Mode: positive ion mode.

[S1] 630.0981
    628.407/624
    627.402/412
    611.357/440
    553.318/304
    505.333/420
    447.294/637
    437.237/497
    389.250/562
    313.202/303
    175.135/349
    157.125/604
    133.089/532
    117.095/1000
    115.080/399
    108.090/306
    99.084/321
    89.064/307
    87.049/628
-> Likely siloxane background ion. A better scan would help confirm this. (p = 0.93). Eluted at 541 s.

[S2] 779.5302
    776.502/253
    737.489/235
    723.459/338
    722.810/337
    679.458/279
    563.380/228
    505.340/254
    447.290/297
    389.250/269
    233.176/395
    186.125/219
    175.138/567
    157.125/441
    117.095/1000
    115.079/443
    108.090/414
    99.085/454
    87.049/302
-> Neutral losses: C3H6 to 737.489. Eluted at 538 s.

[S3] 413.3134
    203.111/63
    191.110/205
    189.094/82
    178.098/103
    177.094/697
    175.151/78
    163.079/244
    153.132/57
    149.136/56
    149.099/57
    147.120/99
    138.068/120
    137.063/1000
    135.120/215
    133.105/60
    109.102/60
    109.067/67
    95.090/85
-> Unknown. Eluted at 419 s.

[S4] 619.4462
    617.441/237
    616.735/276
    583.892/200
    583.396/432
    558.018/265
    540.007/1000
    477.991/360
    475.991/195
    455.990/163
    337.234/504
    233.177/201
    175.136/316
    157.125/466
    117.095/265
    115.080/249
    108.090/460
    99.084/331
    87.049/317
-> Not annotated. Eluted at 499 s.

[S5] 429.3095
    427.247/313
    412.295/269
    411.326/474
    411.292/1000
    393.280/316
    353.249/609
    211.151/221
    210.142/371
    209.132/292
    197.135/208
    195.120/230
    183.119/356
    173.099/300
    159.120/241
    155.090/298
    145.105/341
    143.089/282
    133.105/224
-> Not annotated. Eluted at 393 s.

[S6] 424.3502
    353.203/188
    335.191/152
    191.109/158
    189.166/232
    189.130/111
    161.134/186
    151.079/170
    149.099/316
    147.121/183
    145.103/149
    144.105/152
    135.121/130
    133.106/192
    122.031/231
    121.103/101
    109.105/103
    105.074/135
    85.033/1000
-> No annotation. Eluted at 401 s.

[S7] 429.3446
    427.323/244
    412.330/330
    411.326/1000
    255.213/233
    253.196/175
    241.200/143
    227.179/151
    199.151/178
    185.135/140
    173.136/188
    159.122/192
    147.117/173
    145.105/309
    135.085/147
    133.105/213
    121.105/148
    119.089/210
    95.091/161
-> No confident match or formula. Eluted at 386 s.

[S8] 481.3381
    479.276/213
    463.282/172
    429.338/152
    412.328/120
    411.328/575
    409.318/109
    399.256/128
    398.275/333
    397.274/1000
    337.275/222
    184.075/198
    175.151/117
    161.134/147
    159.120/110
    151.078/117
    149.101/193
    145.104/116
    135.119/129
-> Not annotated. Eluted at 391 s.

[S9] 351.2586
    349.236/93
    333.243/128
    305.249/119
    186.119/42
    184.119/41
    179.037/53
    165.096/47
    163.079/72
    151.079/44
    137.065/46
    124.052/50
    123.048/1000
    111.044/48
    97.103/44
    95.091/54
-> Tentative formulas, best first: C18H39O4S+ 0.15. Eluted at 398 s.

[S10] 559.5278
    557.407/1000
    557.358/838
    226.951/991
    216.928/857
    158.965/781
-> Likely inorganic or metal-containing ion. A better scan would help confirm this. (p = 0.70). Eluted at 693 s.

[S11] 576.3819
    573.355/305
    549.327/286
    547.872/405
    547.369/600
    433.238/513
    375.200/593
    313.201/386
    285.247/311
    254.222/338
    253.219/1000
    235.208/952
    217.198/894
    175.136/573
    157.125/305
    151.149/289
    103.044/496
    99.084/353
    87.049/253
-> No annotation. Eluted at 457 s.

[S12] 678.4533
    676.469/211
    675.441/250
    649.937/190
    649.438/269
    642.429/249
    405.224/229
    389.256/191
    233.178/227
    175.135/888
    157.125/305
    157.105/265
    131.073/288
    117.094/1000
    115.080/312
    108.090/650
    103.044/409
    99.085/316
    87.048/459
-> Neutral losses: 2 H2O to 642.429. Eluted at 477 s.

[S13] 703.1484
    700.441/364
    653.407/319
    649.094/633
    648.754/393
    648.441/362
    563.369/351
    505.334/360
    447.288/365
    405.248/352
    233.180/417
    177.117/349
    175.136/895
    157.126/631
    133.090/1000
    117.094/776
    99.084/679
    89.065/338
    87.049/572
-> Likely siloxane background ion. A better scan would help confirm this. (p = 0.93). Eluted at 569 s.

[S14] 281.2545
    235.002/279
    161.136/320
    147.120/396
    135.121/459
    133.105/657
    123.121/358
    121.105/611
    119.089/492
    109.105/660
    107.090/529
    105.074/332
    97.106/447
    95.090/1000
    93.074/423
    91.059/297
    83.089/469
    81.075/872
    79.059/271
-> Not annotated. Eluted at 409 s.

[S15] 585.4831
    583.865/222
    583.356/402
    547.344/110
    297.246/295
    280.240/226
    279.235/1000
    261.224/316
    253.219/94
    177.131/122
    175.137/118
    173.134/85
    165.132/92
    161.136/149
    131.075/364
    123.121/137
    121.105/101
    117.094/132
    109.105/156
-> Unassigned. Eluted at 452 s.

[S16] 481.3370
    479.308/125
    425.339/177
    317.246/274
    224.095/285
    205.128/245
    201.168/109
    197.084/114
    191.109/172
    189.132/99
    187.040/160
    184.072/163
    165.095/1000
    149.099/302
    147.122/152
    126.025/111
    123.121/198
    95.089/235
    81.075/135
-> No confident match or formula. Eluted at 421 s.

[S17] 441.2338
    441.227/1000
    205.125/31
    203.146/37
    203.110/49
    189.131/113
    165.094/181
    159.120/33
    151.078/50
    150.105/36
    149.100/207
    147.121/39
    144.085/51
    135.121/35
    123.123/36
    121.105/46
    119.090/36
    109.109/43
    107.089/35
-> No confident match or formula. Eluted at 420 s.

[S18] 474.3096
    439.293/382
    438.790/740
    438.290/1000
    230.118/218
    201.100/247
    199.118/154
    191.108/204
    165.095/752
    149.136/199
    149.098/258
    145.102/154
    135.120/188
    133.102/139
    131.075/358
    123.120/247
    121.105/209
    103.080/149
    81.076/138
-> Neutral losses: 2 H2O to 438.290. Eluted at 427 s.

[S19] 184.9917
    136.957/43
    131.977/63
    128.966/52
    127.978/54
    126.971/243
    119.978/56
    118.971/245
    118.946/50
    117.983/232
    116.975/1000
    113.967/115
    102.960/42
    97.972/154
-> Likely inorganic or metal-containing ion. (p = 0.80). Eluted at 742 s.

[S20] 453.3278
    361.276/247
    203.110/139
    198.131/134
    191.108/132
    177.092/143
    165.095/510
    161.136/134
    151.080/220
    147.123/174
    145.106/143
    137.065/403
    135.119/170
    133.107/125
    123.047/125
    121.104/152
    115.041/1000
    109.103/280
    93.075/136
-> Unknown. Eluted at 417 s.

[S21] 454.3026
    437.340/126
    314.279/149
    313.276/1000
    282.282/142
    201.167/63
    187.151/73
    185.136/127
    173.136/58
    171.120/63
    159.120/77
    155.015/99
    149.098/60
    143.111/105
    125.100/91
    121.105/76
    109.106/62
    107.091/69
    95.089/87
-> Unknown. Eluted at 397 s.

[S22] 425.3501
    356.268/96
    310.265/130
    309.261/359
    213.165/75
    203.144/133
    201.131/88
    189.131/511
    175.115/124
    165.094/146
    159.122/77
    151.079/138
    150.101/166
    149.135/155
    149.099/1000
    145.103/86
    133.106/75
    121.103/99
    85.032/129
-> Not annotated. Eluted at 405 s.

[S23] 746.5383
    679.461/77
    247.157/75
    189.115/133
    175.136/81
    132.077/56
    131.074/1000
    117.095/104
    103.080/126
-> Ion formula probably C36H76NO14+. (p = 0.83). Eluted at 382 s.
Peak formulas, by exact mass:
  m/z 189.115 C9H17O4+
  m/z 247.157 C12H23O5+
  m/z 679.461 C35H67O12+ (loss of CH9NO2)

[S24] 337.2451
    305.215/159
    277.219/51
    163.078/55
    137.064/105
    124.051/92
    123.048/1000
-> Tentative formulas, best first: C17H37O4S+ 0.16. Eluted at 414 s.

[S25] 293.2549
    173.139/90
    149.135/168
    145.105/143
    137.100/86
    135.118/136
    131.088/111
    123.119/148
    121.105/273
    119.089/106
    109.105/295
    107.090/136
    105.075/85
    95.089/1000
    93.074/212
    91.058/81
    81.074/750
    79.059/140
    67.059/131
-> Unassigned. Eluted at 456 s.

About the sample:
Species: Mus musculus
Mass spectrometer: impact
Preparation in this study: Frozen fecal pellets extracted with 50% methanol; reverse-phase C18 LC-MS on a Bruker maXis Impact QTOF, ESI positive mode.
Health: healthy
Latitude and longitude as deposited: 32.84 N, 117.26 W
Infection phase: post
Time: day 49 post-infection
Method: LC-MS C18 positive ESI, maXis Impact
Extract: 50% methanol
Treatment: uninfected control
Material: feces
